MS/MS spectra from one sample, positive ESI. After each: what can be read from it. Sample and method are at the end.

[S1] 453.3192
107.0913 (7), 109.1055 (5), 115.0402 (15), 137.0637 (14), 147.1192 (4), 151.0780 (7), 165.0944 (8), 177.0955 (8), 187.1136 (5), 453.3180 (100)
The ion is C24H46NaO6+. This scan alone may not settle the call. tR 6.9 min.

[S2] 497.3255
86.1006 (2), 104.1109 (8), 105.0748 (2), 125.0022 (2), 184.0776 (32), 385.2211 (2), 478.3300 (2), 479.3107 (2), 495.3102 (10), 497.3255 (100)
Best ion formula, uncertain: C29H46NaO5+. This scan alone may not settle the call. tR 7.0 min.

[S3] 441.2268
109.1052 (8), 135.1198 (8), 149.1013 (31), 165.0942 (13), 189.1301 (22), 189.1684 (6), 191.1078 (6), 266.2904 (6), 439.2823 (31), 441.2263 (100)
The ion is C24H34NaO6+. This scan alone may not settle the call. tR 7.0 min.

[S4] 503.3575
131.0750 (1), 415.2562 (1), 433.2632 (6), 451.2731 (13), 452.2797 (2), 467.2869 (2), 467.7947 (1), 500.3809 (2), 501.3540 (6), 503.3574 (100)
Best ion formula, uncertain: C25H52NaO8+. Another ion of the same compound would help confirm this. tR 7.1 min.

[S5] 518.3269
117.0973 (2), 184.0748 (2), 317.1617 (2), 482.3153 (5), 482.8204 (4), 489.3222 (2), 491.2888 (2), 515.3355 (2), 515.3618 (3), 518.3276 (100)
Best ion formula, uncertain: C26H49NO7P+. This scan alone may not settle the call. tR 7.1 min.

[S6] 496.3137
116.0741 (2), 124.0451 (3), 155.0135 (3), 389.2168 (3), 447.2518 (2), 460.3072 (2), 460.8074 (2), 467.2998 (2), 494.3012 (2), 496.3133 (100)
Best ion formula, uncertain: C24H48O8P+. What was isolated is the M+1 isotope of that ion. tR 7.2 min.

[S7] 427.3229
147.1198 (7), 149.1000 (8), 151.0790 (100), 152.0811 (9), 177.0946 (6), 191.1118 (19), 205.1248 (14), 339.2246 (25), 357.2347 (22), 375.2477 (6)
Best ion formula, uncertain: C28H43O3+. Some main peaks are unassigned, so the spectrum may be mixed. tR 7.3 min.

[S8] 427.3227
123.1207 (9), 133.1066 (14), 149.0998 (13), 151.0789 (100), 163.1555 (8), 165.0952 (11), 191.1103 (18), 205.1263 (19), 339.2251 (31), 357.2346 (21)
Best ion formula, uncertain: C28H43O3+. Some main peaks are unassigned, so the spectrum may be mixed. tR 7.3 min.

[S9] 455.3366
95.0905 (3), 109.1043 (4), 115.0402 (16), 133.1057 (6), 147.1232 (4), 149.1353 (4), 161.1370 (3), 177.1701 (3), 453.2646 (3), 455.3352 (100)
Best ion formula, uncertain: C24H48NaO6+. This scan alone may not settle the call. tR 7.3 min.

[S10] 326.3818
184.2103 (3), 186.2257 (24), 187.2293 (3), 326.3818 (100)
Best ion formula, uncertain: C22H48N+. This scan alone may not settle the call. tR 7.4 min.

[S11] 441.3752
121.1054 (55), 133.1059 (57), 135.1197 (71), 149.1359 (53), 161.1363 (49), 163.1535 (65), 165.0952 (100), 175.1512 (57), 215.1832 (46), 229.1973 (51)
Likely formula C30H48O2 ([M+H]+, ion C30H49O2+). Some main peaks are unassigned, so the spectrum may be mixed. tR 7.6 min.

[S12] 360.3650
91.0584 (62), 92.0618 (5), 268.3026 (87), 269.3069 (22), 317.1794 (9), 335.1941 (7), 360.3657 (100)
Cetalkonium, CCCCCCCCCCCCCCCC[N+](C)(C)Cc1ccccc1 or a close isomer (C25H46N, [M]+). tR 7.7 min.

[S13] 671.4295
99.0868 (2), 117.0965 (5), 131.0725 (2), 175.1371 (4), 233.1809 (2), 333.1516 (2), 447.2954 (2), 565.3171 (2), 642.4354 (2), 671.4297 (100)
No confident formula. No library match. tR 7.8 min.

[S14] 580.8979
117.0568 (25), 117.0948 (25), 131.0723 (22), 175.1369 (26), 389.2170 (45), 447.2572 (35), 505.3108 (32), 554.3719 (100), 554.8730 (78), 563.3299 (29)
No confident formula. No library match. tR 7.9 min.

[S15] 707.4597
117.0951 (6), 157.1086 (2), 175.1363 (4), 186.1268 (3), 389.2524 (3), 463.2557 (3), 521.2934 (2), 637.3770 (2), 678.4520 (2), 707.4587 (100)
Best ion formula, uncertain: C34H68NaO13+. This scan alone may not settle the call. Estimated probability 0.68. tR 8.2 min.
Peak assignments: 707.4587 C34H68NaO13+ (precursor); 637.3770 C29H58NaO13+ (C5H10 lost); 521.2934 C23H46NaO11+; 463.2557 C20H40NaO10+

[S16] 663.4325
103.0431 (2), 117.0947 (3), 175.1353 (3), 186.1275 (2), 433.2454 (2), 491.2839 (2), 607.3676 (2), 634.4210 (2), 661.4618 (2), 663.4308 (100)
Losses from the precursor: C4H8 to 607.3676. No confident formula. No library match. tR 8.2 min.

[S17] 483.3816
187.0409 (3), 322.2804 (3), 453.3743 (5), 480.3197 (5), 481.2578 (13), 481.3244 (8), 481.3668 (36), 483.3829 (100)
Best ion formula, uncertain: C30H52NaO3+. This scan alone may not settle the call. tR 8.2 min.

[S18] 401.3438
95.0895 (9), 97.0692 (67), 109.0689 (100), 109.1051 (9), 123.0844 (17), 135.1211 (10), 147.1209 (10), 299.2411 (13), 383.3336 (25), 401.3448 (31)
Likely formula C27H44O2 ([M+H]+, ion C27H45O2+). Some main peaks are unassigned, so the spectrum may be mixed. tR 8.2 min.

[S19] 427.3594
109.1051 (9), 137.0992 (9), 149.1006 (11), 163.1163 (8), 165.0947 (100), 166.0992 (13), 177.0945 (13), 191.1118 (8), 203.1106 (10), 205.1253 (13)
The ion is C29H47O2+. This scan alone may not settle the call. Some main peaks are unassigned, so the spectrum may be mixed. tR 8.3 min.

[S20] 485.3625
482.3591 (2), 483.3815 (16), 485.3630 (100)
The ion is C29H50NaO4+. Another ion of the same compound would help confirm this. tR 8.3 min.

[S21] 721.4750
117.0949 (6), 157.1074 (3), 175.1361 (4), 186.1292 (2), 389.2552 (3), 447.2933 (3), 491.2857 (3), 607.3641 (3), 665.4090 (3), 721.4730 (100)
Losses from the precursor: C4H8 to 665.4090. No confident formula. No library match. tR 8.5 min.

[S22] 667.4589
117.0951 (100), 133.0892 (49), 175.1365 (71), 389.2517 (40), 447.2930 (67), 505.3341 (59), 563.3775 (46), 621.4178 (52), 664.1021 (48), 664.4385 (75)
Losses from the precursor: C2H6O to 621.4178. No confident formula. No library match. tR 9.3 min.

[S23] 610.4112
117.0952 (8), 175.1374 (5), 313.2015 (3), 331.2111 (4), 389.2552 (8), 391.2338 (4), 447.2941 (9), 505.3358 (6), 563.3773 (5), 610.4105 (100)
No confident formula. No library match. tR 9.5 min.

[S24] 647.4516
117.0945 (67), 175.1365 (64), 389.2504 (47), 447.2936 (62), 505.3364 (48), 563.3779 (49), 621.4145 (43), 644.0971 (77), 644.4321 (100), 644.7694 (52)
Best ion formula, uncertain: C36H64NaO8+. The call may need more than this one scan. Some main peaks are unassigned, so the spectrum may be mixed. tR 9.8 min.

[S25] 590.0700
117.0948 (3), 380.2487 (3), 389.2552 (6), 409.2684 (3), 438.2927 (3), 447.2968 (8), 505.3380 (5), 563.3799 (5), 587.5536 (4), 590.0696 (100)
Likely inorganic or metal-containing ion. This scan alone may not settle the call. Estimated probability 0.78. tR 10.1 min.

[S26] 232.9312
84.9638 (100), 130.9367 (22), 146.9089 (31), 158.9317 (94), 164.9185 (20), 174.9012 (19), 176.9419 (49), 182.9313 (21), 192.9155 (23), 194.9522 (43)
Likely inorganic or metal-containing ion. Estimated probability 0.80. tR 12.5 min.

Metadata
Organism: Mus musculus
Acquired on: impact
Sample: extract: 50% methanol; health: healthy; latitude and longitude as deposited: 32.84 N, 117.26 W; material: feces; time: day 14 post-infection; treatment: uninfected control; infection phase: post; method: LC-MS C18 positive ESI, maXis Impact
